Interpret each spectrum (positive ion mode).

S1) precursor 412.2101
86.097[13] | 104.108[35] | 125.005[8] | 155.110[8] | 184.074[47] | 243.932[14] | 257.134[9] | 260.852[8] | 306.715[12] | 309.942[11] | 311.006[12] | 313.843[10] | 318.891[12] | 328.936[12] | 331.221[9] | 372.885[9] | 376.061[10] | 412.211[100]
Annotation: Best ion formula, uncertain: C17H35NO8P+. Observed at 3.0 min.

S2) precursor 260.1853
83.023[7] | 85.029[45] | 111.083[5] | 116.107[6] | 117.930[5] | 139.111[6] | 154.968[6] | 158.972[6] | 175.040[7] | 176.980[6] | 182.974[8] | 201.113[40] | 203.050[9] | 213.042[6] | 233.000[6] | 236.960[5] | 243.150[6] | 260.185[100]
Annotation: Best ion formula, uncertain: C13H26NO4+. Observed at 3.0 min.

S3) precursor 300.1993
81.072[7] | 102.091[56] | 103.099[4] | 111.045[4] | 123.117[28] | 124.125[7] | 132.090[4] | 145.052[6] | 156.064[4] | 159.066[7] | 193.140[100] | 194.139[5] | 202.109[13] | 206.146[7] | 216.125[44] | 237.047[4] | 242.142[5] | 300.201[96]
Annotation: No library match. No formula scored well. Small ions: 102.091 C5H12NO+. Observed at 2.8 min.

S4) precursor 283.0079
84.958[9] | 117.054[15] | 130.070[12] | 141.059[13] | 143.073[47] C10H9N+• | 157.990[10] | 158.080[14] | 205.088[9] | 211.990[10] | 222.038[16] | 223.026[10] | 223.971[37] C9H7BrNO+ (C2H5NO lost) | 225.966[16] | 241.052[10] | 250.109[9] | 265.981[100] C11H9BrNO2+ (NH3 lost) | 266.984[10] | 267.979[29]
Annotation: Ion C11H12BrN2O2+, likely [M+H]+ of C11H11BrN2O2; structure open. Confidence 0.80. Observed at 3.0 min.
Possible structures for C11H11BrN2O2 [M+H]+ (probability): 5-Bromo-tryptophan, NC(Cc1c[nH]c2ccc(Br)cc12)C(=O)O: 0.39; 2-amino-3-(6-bromo-1H-indol-3-yl)propanoic acid, NC(Cc1c[nH]c2cc(Br)ccc12)C(=O)O: 0.18; 3-(2-Amino-ethyl)-5-bromo-1H-indole-2-carboxylic acid, NCCc1c(C(=O)O)[nH]c2ccc(Br)cc12: 0.09; not listed: 0.34

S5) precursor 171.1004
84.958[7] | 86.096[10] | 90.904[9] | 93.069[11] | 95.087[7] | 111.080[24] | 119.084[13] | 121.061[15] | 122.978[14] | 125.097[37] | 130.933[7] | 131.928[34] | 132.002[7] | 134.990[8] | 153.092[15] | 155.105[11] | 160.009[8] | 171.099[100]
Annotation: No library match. No formula scored well. Neutral losses: C2H4O2 to 111.080. Small ions: 125.097 C8H13O+. Observed at 2.9 min.

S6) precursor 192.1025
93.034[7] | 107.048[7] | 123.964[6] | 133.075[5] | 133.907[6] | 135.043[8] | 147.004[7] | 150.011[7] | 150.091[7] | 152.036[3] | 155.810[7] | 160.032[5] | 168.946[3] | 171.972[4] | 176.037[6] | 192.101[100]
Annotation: The ion is C11H14NO2+. This scan alone may not settle the call. Observed at 2.7 min.

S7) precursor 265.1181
84.045[20] C4H6NO+ | 85.028[11] C4H5O2+ | 91.056[23] | 113.098[8] | 117.091[6] C6H13O2+ | 129.067[9] C5H9N2O2+ | 130.050[100] C5H8NO3+ | 131.055[5] | 131.082[5] C5H11N2O2+ | 136.075[7] | 147.077[16] C5H11N2O3+ | 149.952[6] | 151.993[5] | 159.986[5] | 192.067[6] | 193.045[6] | 219.991[5] | 225.003[5]
Annotation: Tentatively Phenylacetylglutamine, NC(=O)CCC(NC(=O)Cc1ccccc1)C(=O)O (C13H16N2O4, [M+H]+). Likely class: Carboxylic acids and derivatives. This scan alone may not settle the call. Confidence 0.52. Observed at 2.5 min.
Possible structures for C13H16N2O4 [M+H]+ (probability): Phenylacetylglutamine, NC(=O)CCC(NC(=O)Cc1ccccc1)C(=O)O: 0.52; 2-[3-[(2-phenylacetyl)amino]propanoylamino]acetic acid, O=C(O)CNC(=O)CCNC(=O)Cc1ccccc1 (in silico): 0.04; not listed: 0.44

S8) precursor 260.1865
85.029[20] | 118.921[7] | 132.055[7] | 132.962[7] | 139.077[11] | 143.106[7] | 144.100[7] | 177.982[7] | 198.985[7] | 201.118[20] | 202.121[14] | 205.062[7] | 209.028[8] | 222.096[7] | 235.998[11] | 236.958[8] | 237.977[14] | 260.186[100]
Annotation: The ion is C13H26NO4+. This scan alone may not settle the call. Observed at 3.0 min.

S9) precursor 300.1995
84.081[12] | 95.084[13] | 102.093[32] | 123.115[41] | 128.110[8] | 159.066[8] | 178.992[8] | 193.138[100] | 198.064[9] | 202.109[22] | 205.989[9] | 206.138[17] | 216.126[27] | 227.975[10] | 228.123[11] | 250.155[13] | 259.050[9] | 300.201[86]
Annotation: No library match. No formula scored well. Observed at 2.9 min.

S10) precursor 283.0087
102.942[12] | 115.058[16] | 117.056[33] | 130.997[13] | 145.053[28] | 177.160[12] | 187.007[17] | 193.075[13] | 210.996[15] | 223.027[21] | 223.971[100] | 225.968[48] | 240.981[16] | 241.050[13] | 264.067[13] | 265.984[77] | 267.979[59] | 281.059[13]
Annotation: Best ion formula, uncertain: C11H12BrN2O2+. This scan alone may not settle the call. Some main peaks are unassigned, so the spectrum may be mixed. Observed at 2.9 min.

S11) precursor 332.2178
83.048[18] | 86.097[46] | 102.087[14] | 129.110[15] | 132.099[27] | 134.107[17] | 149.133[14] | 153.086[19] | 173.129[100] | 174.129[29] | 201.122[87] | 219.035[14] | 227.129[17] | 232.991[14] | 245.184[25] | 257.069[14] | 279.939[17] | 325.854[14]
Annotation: The ion is C15H30N3O5+. This scan alone may not settle the call. Observed at 3.0 min.

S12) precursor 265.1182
81.069[5] | 83.061[11] C4H7N2+ | 84.044[9] C4H6NO+ | 85.030[7] | 91.053[14] C7H7+ | 113.064[10] | 129.067[20] C5H9N2O2+ | 130.050[100] C5H8NO3+ | 131.148[5] | 133.084[8] | 147.076[25] C5H11N2O3+ | 160.988[6] | 195.146[8] | 202.089[6] | 206.079[6] | 247.112[9] | 263.143[6] | 265.117[15] C13H17N2O4+ (precursor)
Annotation: Tentatively Phenylacetylglutamine, NC(=O)CCC(NC(=O)Cc1ccccc1)C(=O)O (C13H16N2O4, [M+H]+). Likely class: Carboxylic acids and derivatives. Confidence 0.56. Observed at 2.5 min.
Possible structures for C13H16N2O4 [M+H]+ (probability): Phenylacetylglutamine, NC(=O)CCC(NC(=O)Cc1ccccc1)C(=O)O: 0.56; not listed: 0.44

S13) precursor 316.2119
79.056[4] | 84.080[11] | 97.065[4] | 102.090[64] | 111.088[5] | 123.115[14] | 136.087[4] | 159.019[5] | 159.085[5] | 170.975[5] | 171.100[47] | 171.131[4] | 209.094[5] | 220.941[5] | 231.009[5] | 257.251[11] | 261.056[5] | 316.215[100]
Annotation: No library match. No formula scored well. Small ions: 136.087 C7H10N3+, 97.065 C6H9O+, 84.080 C5H10N+. Observed at 2.6 min.

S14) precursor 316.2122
81.072[4] | 102.092[52] C5H12NO+ | 103.096[3] | 115.039[3] C5H7O3+ | 123.116[11] C9H15+ | 124.119[2] | 127.079[2] | 128.108[3] | 135.055[2] | 157.971[2] | 171.098[20] | 181.065[2] | 184.172[3] | 203.903[2] | 215.004[2] | 233.064[2] | 251.082[2] | 316.213[100] C16H30NO5+ (precursor)
Annotation: Ion C16H30NO5+, likely [M+H]+ of C16H29NO5; structure open. This scan alone may not settle the call. Confidence 0.74. Observed at 2.5 min.
Possible structures for C16H29NO5 [M+H]+ (probability): COC(=O)CCC(=O)OCCN1C(C)(C)CC(O)CC1(C)C: 0.16; not listed: 0.84

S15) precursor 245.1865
86.097[100] C5H12N+ | 87.098[22] | 118.944[6] | 128.119[5] | 133.107[6] | 141.959[6] | 142.951[5] | 145.054[5] | 147.079[7] | 149.966[6] | 151.080[6] | 164.073[5] | 173.138[5] | 199.183[8] | 205.011[7] | 205.070[4] | 207.070[5] | 245.189[29]
Annotation: Ion C12H25N2O3+, likely [M+H]+ of C12H24N2O3; structure open. Likely class: Carboxylic acids and derivatives. Confidence 0.90. Observed at 2.6 min.
Possible structures for C12H24N2O3 [M+H]+ (probability): Leucylleucine, CC(C)CC(N)C(=O)NC(CC(C)C)C(=O)O: 0.19; H-Leu-Ile-OH, CCC(C)C(NC(=O)C(N)CC(C)C)C(=O)O: 0.09; H-Ile-Leu-OH, CCC(C)C(N)C(=O)NC(CC(C)C)C(=O)O: 0.03; not listed: 0.69

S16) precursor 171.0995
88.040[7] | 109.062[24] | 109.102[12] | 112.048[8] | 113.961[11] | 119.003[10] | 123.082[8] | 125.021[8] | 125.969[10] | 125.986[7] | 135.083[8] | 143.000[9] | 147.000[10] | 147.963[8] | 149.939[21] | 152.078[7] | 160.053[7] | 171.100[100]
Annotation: Best ion formula, uncertain: C7H16NaO3+. This ion alone may not settle the call. Observed at 2.8 min.

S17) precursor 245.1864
86.096[100] C5H12N+ | 87.097[6] | 131.055[4] | 132.103[12] | 167.103[4] | 169.021[4] | 184.017[3] | 198.151[3] | 199.181[5] C11H23N2O+ (CH2O2 lost) | 206.085[3] | 210.137[3] | 245.189[13] C12H25N2O3+ (precursor)
Annotation: Ion C12H25N2O3+, likely [M+H]+ of C12H24N2O3; structure open. This scan alone may not settle the call. Confidence 0.82. Observed at 2.6 min.
Possible structures for C12H24N2O3 [M+H]+ (probability): Leucylleucine, CC(C)CC(N)C(=O)NC(CC(C)C)C(=O)O: 0.14; H-Leu-Ile-OH, CCC(C)C(NC(=O)C(N)CC(C)C)C(=O)O: 0.05; 4-methyl-2-(pentylcarbamoylamino)pentanoic acid, CCCCCNC(=O)NC(CC(C)C)C(=O)O: 0.03; not listed: 0.78

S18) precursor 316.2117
81.070[18] C6H9+ | 85.028[4] | 95.068[3] | 102.091[77] C5H12NO+ | 123.117[41] C9H15+ | 124.120[3] | 125.096[3] | 149.118[4] | 171.100[100] | 184.168[8] | 214.933[5] | 239.093[3] | 246.135[6] C11H20NO5+ (C5H10 lost) | 249.043[4] | 266.166[3] | 272.889[4] | 275.255[6] | 316.212[87] C16H30NO5+ (precursor)
Annotation: Ion C16H30NO5+, likely [M+H]+ of C16H29NO5; structure open. This scan alone may not settle the call. Confidence 0.74. Observed at 2.5 min.
Possible structures for C16H29NO5 [M+H]+ (probability): COC(=O)CCC(=O)OCCN1C(C)(C)CC(O)CC1(C)C: 0.16; not listed: 0.84

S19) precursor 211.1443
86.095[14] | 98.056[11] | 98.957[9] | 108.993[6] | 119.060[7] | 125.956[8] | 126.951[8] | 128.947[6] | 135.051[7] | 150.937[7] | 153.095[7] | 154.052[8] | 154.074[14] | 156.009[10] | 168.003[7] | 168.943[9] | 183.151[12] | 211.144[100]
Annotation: Ion C11H19N2O2+, likely [M+H]+ of C11H18N2O2; structure open. Observed at 2.8 min.

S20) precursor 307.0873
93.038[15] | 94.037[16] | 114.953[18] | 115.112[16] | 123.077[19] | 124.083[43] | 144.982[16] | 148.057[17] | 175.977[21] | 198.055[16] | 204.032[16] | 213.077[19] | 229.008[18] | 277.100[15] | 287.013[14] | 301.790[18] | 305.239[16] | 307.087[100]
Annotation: Best ion formula, uncertain: C13H15N4O3S+. This scan alone may not settle the call. Observed at 2.8 min.

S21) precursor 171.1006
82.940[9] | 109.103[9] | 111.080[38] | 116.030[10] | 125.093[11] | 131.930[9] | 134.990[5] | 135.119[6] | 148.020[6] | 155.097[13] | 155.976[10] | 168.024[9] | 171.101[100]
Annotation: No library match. No formula scored well. Neutral losses: C2H4O2 to 111.080. Small ions: 111.080 C7H11O+. Observed at 2.9 min.

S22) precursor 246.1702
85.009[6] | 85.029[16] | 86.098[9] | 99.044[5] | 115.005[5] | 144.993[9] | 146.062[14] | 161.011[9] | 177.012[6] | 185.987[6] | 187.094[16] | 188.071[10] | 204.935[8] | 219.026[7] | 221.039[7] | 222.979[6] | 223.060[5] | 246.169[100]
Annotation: Best ion formula, uncertain: C12H24NO4+. Observed at 2.4 min.

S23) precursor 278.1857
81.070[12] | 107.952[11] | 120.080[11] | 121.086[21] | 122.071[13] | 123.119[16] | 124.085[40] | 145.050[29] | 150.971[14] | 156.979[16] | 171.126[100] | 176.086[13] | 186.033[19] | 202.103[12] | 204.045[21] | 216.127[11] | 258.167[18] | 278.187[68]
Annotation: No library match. No formula scored well. Small ions: 122.071 C6H8N3+, 81.070 C6H9+. Observed at 2.9 min.

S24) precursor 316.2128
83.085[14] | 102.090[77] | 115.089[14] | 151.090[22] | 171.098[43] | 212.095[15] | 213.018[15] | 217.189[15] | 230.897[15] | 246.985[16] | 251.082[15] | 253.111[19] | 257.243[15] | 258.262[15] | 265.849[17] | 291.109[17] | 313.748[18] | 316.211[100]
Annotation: Best ion formula, uncertain: C16H30NO5+. This scan alone may not settle the call. Some main peaks are unassigned, so the spectrum may be mixed. Observed at 2.6 min.

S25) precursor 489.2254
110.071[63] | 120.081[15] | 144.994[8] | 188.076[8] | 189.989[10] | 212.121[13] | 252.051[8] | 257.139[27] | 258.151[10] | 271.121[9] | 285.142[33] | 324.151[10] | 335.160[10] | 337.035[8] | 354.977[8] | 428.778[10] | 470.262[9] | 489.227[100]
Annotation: Best ion formula, uncertain: C26H29N6O4+. This scan alone may not settle the call. Observed at 2.9 min.

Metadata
Species: Homo sapiens
Mass spectrometer: maXis 4G
Preparation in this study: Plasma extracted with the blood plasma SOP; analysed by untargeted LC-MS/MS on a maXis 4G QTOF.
Run details: material: blood plasma; clinical group: healthy
Study: Nobel twin study blood plasma
